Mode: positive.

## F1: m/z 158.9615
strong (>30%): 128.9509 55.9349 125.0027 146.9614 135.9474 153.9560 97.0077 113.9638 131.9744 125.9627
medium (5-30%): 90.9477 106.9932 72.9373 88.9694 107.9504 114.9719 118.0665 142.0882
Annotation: Reads as inorganic or metal-containing ion. tR 3.0 min.

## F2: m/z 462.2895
strong (>30%): 150.0584 [C5H12NO2S+] 133.0320 [C5H9O2S+] 104.0529 [C4H10NS+]
medium (5-30%): 56.0500 [C3H6N+] 151.0620 125.0963 [C8H13O+] 102.0550 [C4H8NO2+]
weak (<5%): 97.1012 [C7H13+] 189.1123 [C9H17O4+] 86.0965 71.0858 152.0537 134.0356 99.0805 61.0111 107.0856
Annotation: Tentative composition C23H44NO6S+. tR 3.0 min.

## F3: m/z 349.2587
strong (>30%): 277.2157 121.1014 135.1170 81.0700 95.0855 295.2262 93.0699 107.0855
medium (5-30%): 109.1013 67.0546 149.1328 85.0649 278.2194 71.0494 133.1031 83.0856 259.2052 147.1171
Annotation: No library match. No formula scored well. Losses from the precursor: 3 H2O to 295.2262. Low-mass fragments fit 149.1328 C11H17+, 147.1171 C11H15+, 135.1170 C10H15+, 121.1014 C9H13+, 109.1013 C8H13+, 107.0855 C8H11+, 95.0855 C7H11+, 93.0699 C7H9+, 83.0856 C6H11+, 81.0700 C6H9+, 67.0546 C5H7+. tR 3.0 min.

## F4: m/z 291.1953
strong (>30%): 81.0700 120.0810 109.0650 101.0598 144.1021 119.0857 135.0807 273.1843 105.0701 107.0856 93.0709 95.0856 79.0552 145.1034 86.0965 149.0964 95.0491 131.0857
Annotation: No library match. No formula scored well. Losses from the precursor: H2O to 273.1843. Low-mass fragments fit 131.0857 C10H11+, 119.0857 C9H11+, 107.0856 C8H11+, 105.0701 C8H9+, 95.0856 C7H11+, 93.0709 C7H9+, 86.0965 C5H12N+, 81.0700 C6H9+, 79.0552 C6H7+. tR 3.0 min.

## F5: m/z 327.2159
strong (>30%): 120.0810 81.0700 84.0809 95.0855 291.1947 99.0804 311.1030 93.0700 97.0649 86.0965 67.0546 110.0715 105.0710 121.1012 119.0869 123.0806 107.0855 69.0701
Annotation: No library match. No formula scored well. Losses from the precursor: 2 H2O to 291.1947. Low-mass fragments fit 121.1012 C9H13+, 120.0810 C8H10N+, 107.0855 C8H11+, 105.0710 C8H9+, 95.0855 C7H11+, 93.0700 C7H9+, 86.0965 C5H12N+, 84.0809 C5H10N+, 81.0700 C6H9+, 69.0701 C5H9+, 67.0546 C5H7+. tR 3.0 min.

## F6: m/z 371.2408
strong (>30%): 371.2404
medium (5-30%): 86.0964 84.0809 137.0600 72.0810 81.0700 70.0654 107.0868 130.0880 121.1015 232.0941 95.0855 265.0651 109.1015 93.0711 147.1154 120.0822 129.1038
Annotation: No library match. No formula scored well. Low-mass fragments fit 121.1015 C9H13+, 109.1015 C8H13+, 107.0868 C8H11+, 95.0855 C7H11+, 93.0711 C7H9+, 86.0964 C5H12N+, 84.0809 C5H10N+, 81.0700 C6H9+, 72.0810 C4H10N+, 70.0654 C4H8N+. tR 3.0 min.

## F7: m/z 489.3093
strong (>30%): 86.0965 [C5H12N+]
medium (5-30%): 104.0528 [C4H10NS+] 199.1808 [C11H23N2O+] 120.0809 [C8H10N+] 70.0654 [C4H8N+] 227.1755 [C12H23N2O2+] 233.1648 [C14H21N2O+] 261.1593 [C15H21N2O2+] 263.1459 [C16H23OS+] 116.0707 [C5H10NO2+] 156.0768 [C6H10N3O2+] 110.0714 [C5H8N3+] 72.0811 [C4H10N+] 229.1549 [C11H21N2O3+] 84.0808 [C5H10N+] 159.1190 [C9H19S+] 56.0504 [C3H6N+]
weak (<5%): 102.0926 [C5H12NO+]
Annotation: Tentative composition C23H45N4O5S+. A better scan would help confirm this. tR 3.0 min.

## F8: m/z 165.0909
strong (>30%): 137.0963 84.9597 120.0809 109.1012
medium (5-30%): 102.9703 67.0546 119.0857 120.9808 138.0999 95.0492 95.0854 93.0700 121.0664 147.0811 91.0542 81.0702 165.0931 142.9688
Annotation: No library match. No formula scored well. Losses from the precursor: CO to 137.0963, CH2O2 to 119.0857. Low-mass fragments fit 120.0809 C8H10N+, 119.0857 C9H11+, 109.1012 C8H13+, 95.0854 C7H11+, 93.0700 C7H9+, 91.0542 C7H7+, 81.0702 C6H9+, 67.0546 C5H7+. tR 3.0 min.

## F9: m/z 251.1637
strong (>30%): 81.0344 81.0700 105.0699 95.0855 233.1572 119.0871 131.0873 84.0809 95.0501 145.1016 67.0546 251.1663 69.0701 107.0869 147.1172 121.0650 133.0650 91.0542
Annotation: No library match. No formula scored well. Low-mass fragments fit 147.1172 C11H15+, 145.1016 C11H13+, 105.0699 C8H9+, 95.0855 C7H11+, 95.0501 C6H7O+, 91.0542 C7H7+, 84.0809 C5H10N+, 81.0700 C6H9+, 81.0344 C5H5O+, 69.0701 C5H9+, 67.0546 C5H7+. tR 3.0 min.

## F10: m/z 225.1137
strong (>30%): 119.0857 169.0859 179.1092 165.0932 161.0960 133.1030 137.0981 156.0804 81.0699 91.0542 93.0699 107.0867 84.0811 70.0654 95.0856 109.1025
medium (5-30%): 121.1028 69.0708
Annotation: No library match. No formula scored well. Losses from the precursor: CH2O2 to 179.1092, C2H4O2 to 165.0932. Low-mass fragments fit 156.0804 C11H10N+, 119.0857 C9H11+, 109.1025 C8H13+, 107.0867 C8H11+, 95.0856 C7H11+, 93.0699 C7H9+, 91.0542 C7H7+, 84.0811 C5H10N+, 81.0699 C6H9+, 70.0654 C4H8N+, 69.0708 C5H9+. tR 3.0 min.

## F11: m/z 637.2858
strong (>30%): 86.0965 [C5H12N+] 70.0654 [C4H8N+] 148.0759 [C9H10NO+] 344.1736 166.0865 [C9H12NO2+] 120.0823 311.1385 [C18H19N2O3+] 72.0810 [C4H10N+]
medium (5-30%): 436.2226 [C25H30N3O4+] 164.0704 [C9H10NO2+] 452.2200 84.0808 [C5H10N+] 124.0760 [C7H10NO+] 327.1391 142.0867 [C7H12NO2+] 287.1434 271.1478 [C21H19+] 312.1506 [C21H18N3+]
Annotation: C33H41N4O9+; most likely C33H40N4O9 as [M+H]+. No structure assigned. tR 3.1 min.

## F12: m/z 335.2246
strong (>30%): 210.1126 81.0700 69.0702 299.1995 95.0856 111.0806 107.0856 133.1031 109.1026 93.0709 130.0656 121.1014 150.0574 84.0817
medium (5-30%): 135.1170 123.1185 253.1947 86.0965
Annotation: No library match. No formula scored well. Low-mass fragments fit 135.1170 C10H15+, 130.0656 C9H8N+, 121.1014 C9H13+, 107.0856 C8H11+, 95.0856 C7H11+, 93.0709 C7H9+, 86.0965 C5H12N+, 84.0817 C5H10N+, 81.0700 C6H9+, 69.0702 C5H9+. tR 3.1 min.

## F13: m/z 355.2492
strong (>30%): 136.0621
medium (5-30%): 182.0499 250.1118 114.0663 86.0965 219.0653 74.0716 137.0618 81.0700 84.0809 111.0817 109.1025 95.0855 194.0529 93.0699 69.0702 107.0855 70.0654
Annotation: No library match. No formula scored well. Low-mass fragments fit 111.0817 C7H11O+, 107.0855 C8H11+, 95.0855 C7H11+, 93.0699 C7H9+, 86.0965 C5H12N+, 84.0809 C5H10N+, 81.0700 C6H9+, 74.0716 C2H8N3+, 70.0654 C4H8N+, 69.0702 C5H9+. tR 3.1 min.

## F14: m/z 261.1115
strong (>30%): 227.1277 191.1068 [C12H15O2+ (C3H2O2 lost)] 216.1019 113.0598 [C6H9O2+] 181.1250 243.1012 [C15H15O3+ (H2O lost)]
medium (5-30%): 163.1117 [C11H15O+ (C4H2O3 lost)] 111.0441 [C6H7O2+] 261.1116 [precursor] 175.0391 [C10H7O3+ (C5H10O lost)] 209.1175 199.1120 [C14H15O+ (CH2O3 lost)] 166.0778 [C13H10+•] 181.1041 109.1025 153.1275 67.0546 [C5H7+] 119.0857 [C9H11+]
Annotation: C15H17O4+; most likely C15H16O4 as [M+H]+. No structure assigned. tR 3.1 min.

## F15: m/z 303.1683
strong (>30%): 180.1020 [C10H14NO2+]
medium (5-30%): 124.0759 [C7H10NO+] 181.1054
weak (<5%): 257.1281 138.0915 81.0708 96.0807 84.0808 86.0965
Annotation: Tentative composition C17H23N2O3+. tR 3.1 min.

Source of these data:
Species: Mus musculus
Acquired on: Q-Exactive
Preparation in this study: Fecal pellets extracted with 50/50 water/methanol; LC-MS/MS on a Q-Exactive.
Medium: high-fat diet
Setting: On counter
Time: collection 1
Genotype: LDLR knockout
Dose: 4 weeks
Latitude and longitude as deposited: 32.84 N, 117.26 W
Treatment: room air control
Extract: 50/50 water/methanol
Cage: 12
Material: feces
Study: Mouse Fecal Metabolites
